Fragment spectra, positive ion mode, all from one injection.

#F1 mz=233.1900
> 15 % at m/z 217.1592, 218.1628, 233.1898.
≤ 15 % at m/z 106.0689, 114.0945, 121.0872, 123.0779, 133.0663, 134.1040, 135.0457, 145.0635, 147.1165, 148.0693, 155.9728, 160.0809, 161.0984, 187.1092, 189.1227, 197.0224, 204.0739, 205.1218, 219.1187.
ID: Ion formula probably C16H25O+. Observed at 5.6 min.
Chance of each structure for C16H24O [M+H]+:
- 1-(2,6,6-Trimethyl-2-cyclohexen-1-yl)-1,6-heptadien-3-one, C=CCCC(=O)C=CC1C(C)=CCCC1(C)C (30%)
- not listed (70%)
Peaks:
- 233.1898 C16H25O+ (precursor)
- 217.1592 C15H21O+ loss of CH4
- 147.1165 C11H15+ loss of C5H10O

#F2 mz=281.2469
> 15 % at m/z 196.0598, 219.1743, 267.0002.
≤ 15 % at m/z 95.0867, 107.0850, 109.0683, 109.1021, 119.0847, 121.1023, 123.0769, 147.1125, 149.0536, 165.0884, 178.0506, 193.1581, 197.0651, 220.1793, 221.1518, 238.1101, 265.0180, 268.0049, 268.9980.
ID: Ion formula probably C18H33O2+. Some main peaks are unassigned, so the spectrum may be mixed. Observed at 5.7 min.

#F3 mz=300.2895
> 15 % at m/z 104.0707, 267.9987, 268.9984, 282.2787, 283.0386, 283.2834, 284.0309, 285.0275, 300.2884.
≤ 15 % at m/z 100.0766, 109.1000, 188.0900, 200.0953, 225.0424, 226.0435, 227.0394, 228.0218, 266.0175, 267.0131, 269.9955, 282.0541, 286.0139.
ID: The ion is C18H38NO2+. Observed at 5.7 min.

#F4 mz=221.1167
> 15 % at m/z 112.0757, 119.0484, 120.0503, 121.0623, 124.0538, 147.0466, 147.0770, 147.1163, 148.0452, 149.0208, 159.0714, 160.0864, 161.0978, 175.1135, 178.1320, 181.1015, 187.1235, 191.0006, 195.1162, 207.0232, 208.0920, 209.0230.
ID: Ion formula probably C13H17O3+. Some main peaks are unassigned, so the spectrum may be mixed. Observed at 5.8 min.

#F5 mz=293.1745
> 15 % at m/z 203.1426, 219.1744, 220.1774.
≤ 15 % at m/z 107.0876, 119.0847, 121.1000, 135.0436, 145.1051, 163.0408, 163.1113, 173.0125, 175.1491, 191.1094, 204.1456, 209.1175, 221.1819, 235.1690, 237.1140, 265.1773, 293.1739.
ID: Ion formula probably C17H25O4+. Observed at 5.8 min.
Peaks:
- 293.1739 C17H25O4+ (precursor)
- 219.1744 C15H23O+ loss of C2H2O3
- 209.1175 C12H17O3+ loss of C5H8O
- 203.1426 C14H19O+ loss of C3H6O3
- 163.1113 C11H15O+ loss of C6H10O3

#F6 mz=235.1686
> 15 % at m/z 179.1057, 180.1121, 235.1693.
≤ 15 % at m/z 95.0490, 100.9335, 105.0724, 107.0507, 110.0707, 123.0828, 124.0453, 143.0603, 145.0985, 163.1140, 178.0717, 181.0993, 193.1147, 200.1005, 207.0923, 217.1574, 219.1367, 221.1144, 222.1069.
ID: [M+H]+ of C15H22O2; best candidate, uncertain: 3,5-Ditert-butyl-4-hydroxybenzaldehyde, CC(C)(C)c1cc(C=O)cc(C(C)(C)C)c1O. This scan alone may not settle the call. Observed at 6.0 min.
Chance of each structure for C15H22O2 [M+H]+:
- 3,5-Ditert-butyl-4-hydroxybenzaldehyde, CC(C)(C)c1cc(C=O)cc(C(C)(C)C)c1O (68%)
- 3,5-Di-tert-butylsalicylaldehyde, CC(C)(C)c1cc(C=O)c(O)c(C(C)(C)C)c1 (17%)
- not listed (15%)
Peaks:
- 235.1693 C15H23O2+ (precursor)
- 219.1367 C14H19O2+ loss of CH4
- 217.1574 C15H21O+ loss of H2O
- 179.1057 C11H15O2+ loss of C4H8

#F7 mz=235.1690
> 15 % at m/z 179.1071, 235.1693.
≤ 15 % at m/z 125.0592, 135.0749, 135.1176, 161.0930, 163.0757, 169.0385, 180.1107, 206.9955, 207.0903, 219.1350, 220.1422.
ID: [M+H]+ of C15H22O2; best candidate, uncertain: 3,5-Ditert-butyl-4-hydroxybenzaldehyde, CC(C)(C)c1cc(C=O)cc(C(C)(C)C)c1O. This scan alone may not settle the call. Observed at 6.0 min.
Chance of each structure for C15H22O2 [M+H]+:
- 3,5-Ditert-butyl-4-hydroxybenzaldehyde, CC(C)(C)c1cc(C=O)cc(C(C)(C)C)c1O (68%)
- 3,5-Di-tert-butylsalicylaldehyde, CC(C)(C)c1cc(C=O)c(O)c(C(C)(C)C)c1 (17%)
- not listed (15%)
Peaks:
- 235.1693 C15H23O2+ (precursor)
- 179.1071 C11H15O2+ loss of C4H8

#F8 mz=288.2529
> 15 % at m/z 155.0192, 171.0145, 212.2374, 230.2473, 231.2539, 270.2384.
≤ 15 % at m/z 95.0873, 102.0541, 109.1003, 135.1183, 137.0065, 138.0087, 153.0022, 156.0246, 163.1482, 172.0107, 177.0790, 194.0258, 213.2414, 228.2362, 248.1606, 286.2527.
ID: The ion is C16H34NO3+. Observed at 6.0 min.

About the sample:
Acquired on: maXis
Run type: blank
Method: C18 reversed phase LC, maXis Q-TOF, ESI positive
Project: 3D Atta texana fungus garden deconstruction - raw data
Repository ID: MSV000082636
